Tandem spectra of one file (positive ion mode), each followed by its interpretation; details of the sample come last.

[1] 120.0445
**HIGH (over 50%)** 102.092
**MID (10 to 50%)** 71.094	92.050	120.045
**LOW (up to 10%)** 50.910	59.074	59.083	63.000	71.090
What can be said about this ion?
Mass differences fit CO to 92.050. Low-mass fragments fit 92.050 C6H6N+. No formula scored well. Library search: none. Eluted at 360 s.

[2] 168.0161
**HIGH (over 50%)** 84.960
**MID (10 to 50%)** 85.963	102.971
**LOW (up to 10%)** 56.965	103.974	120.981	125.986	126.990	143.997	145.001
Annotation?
Reads as inorganic or metal-containing ion. Confidence 0.80. Eluted at 361 s.

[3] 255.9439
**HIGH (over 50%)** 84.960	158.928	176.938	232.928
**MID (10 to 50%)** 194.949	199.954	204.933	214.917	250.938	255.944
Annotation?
Reads as inorganic or metal-containing ion. Confidence 0.80. Eluted at 364 s.

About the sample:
Instrument: Q Exactive Plus
Study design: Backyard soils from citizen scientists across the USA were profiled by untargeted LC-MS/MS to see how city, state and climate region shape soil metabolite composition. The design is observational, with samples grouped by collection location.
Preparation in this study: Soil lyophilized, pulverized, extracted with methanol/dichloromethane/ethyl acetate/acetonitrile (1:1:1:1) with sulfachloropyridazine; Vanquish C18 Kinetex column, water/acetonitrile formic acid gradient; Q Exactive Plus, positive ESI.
Run details: material: backyard soil; extract: methanol/dichloromethane/ethyl acetate/acetonitrile 1:1:1:1; state: OK; method: C18 reverse phase, positive mode, Q Exactive Plus; setting: city: Oklahoma City
Title: Universtiy of Oklahoma USA soils 2019
Accession: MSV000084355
